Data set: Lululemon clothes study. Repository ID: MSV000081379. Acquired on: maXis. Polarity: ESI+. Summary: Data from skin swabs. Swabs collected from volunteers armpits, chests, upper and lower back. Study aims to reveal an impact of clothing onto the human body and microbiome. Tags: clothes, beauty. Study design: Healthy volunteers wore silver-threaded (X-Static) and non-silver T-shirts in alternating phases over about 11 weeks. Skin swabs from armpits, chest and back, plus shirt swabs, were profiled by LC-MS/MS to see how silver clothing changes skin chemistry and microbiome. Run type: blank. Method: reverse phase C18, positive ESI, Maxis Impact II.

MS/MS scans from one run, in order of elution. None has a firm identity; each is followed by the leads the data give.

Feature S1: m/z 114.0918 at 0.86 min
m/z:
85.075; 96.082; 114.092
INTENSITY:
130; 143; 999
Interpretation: Ion formula probably C6H12NO+.

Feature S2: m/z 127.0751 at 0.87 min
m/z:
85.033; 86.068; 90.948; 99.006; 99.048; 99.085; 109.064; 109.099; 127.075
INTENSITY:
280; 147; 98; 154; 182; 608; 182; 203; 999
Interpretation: Ion formula probably C7H11O2+. Much of the strong signal is not assigned to this ion.

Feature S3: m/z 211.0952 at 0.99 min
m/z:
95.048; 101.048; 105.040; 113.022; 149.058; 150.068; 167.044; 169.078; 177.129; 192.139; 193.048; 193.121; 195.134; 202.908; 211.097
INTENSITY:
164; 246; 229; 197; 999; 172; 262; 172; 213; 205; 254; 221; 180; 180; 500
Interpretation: Composition C11H15O4+; not identified further. This scan alone may not settle the call. Much of the strong signal is not assigned to this ion.

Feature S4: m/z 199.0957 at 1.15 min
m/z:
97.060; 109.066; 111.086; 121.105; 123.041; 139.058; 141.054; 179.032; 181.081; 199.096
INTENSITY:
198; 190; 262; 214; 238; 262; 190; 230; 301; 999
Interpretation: Ion formula probably C10H15O4+. This scan alone may not settle the call.

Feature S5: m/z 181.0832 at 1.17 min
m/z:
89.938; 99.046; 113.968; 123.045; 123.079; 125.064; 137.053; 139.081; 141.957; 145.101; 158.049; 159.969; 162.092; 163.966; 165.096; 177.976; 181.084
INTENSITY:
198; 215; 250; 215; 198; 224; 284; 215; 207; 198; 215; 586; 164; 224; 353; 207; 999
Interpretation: Ion formula probably C8H14NaO3+. This ion alone may not settle the call. Much of the strong signal is not assigned to this ion.

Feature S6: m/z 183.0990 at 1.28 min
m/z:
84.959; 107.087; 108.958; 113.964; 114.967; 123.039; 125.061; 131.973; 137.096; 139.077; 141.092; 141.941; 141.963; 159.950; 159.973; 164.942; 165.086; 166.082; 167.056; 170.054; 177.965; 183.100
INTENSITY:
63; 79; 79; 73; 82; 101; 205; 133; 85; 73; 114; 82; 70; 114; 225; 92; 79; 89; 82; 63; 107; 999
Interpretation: Ion formula probably C10H15O3+. This scan alone may not settle the call.

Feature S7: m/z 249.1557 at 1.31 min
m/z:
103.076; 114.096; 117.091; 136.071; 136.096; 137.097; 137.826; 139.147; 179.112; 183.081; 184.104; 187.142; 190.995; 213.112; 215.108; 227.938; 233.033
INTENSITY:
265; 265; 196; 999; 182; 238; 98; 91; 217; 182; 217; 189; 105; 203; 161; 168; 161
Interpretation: Composition C12H22N2NaO2+; not identified further. This scan alone may not settle the call. Much of the strong signal is not assigned to this ion.

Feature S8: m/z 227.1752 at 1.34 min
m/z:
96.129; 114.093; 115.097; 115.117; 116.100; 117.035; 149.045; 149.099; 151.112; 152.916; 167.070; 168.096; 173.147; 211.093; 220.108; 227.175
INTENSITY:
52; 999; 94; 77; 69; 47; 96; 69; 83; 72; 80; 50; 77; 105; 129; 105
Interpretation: Composition C12H23N2O2+; not identified further. This scan alone may not settle the call.

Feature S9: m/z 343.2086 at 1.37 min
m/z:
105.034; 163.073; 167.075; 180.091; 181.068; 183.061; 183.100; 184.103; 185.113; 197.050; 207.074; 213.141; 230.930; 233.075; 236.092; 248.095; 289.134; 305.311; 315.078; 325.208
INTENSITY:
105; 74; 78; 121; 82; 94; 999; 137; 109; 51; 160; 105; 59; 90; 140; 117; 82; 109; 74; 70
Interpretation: Composition C16H32NaO6+; not identified further. This scan alone may not settle the call.

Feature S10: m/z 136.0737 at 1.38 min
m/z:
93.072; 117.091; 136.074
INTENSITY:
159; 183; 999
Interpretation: Ion formula probably C6H11NNaO+. This scan alone may not settle the call.

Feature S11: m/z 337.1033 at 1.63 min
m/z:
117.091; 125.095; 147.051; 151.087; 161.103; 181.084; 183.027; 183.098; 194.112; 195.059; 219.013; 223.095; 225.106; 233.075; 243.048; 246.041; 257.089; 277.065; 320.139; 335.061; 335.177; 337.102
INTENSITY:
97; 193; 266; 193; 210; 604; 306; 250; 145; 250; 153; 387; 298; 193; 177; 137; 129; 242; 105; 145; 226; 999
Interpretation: Ion formula probably C18H18NaO5+. This ion alone may not settle the call.

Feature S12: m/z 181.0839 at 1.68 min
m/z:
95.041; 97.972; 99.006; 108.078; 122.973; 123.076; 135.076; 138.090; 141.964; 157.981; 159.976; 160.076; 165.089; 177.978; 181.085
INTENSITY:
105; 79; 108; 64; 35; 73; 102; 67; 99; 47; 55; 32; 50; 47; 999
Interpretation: Composition C8H14NaO3+; not identified further. This ion alone may not settle the call.

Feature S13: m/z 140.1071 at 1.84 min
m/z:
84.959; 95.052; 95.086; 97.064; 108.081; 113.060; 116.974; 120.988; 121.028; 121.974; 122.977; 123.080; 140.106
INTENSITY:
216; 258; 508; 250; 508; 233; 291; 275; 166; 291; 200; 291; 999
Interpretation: Likely formula C8H13NO ([M+H]+, ion C8H14NO+).

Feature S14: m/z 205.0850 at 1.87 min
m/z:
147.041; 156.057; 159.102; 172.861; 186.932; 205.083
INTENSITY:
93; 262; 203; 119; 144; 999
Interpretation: Ion formula probably C10H14NaO3+. This ion alone may not settle the call.

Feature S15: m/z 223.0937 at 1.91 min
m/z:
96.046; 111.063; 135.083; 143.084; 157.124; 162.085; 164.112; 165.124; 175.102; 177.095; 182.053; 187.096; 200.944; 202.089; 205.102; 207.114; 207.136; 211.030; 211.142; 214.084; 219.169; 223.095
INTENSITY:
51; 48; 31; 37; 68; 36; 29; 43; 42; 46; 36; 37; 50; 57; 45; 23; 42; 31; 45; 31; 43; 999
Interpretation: Ion formula probably C10H16NaO4+. This scan alone may not settle the call.

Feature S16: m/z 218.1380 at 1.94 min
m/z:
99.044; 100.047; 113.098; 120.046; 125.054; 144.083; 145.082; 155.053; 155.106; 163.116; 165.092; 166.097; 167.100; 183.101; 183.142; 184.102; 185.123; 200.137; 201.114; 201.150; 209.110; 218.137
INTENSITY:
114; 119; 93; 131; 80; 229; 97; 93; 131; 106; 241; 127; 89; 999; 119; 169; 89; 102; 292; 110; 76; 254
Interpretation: Likely formula C10H16O4 ([M+NH4]+, ion C10H20NO4+). This scan alone may not settle the call.
Possible structures for C10H16O4 [M+NH4]+ (probability): 6,9-dioxo-decanoic acid, CC(=O)CCC(=O)CCCCC(=O)O: 29%; 2-[1-(carboxymethyl)cyclohexyl]acetic acid, O=C(O)CC1(CC(=O)O)CCCCC1: 4%; none of these: 67%

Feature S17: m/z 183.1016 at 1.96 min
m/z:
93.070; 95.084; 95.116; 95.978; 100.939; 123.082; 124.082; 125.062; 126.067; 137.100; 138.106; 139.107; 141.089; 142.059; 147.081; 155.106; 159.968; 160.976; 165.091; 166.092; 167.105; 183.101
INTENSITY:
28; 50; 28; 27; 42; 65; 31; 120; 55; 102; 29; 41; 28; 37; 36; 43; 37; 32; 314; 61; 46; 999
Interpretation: Composition C10H15O3+; not identified further. This scan alone may not settle the call.

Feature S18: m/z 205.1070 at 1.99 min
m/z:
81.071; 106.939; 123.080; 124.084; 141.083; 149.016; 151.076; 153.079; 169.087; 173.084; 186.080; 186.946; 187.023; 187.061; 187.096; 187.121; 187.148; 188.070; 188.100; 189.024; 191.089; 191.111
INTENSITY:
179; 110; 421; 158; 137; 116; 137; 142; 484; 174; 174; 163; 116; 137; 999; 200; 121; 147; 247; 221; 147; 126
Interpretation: Main product ions: 187.096 C9H15O4+, 169.087 C9H13O3+, 151.076 C9H11O2+, 123.080 C8H11O+, 81.071 C6H9+. Ion formula probably C9H17O5+. Much of the strong signal is not assigned to this ion.

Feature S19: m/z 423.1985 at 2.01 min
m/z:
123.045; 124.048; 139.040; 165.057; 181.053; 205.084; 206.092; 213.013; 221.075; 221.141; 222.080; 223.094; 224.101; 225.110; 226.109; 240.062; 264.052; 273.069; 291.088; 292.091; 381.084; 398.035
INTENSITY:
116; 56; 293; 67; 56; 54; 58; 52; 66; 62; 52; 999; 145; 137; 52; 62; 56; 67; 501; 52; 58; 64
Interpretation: Ion formula probably C20H32NaO8+.

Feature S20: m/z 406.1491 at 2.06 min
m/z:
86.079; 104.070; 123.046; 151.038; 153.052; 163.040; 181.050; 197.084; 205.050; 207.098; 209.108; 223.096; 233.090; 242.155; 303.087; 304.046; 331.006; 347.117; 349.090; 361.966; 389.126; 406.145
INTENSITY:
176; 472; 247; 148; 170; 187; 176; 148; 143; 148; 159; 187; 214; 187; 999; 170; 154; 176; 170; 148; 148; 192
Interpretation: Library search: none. No formula scored well. Losses from the precursor: NH3 to 389.126. Fragments with one fitting formula: 104.070 C4H10NO2+.

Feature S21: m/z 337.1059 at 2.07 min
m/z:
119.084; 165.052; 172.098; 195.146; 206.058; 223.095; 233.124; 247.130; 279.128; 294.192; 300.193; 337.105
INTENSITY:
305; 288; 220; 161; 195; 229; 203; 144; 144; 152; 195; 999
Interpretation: Ion formula probably C18H18NaO5+. This ion alone may not settle the call.

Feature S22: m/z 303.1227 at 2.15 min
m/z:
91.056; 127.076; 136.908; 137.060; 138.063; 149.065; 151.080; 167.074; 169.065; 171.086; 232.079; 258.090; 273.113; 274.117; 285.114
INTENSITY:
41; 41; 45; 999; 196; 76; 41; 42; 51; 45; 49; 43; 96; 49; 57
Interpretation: Likely formula C17H18O5 ([M+H]+, ion C17H19O5+).
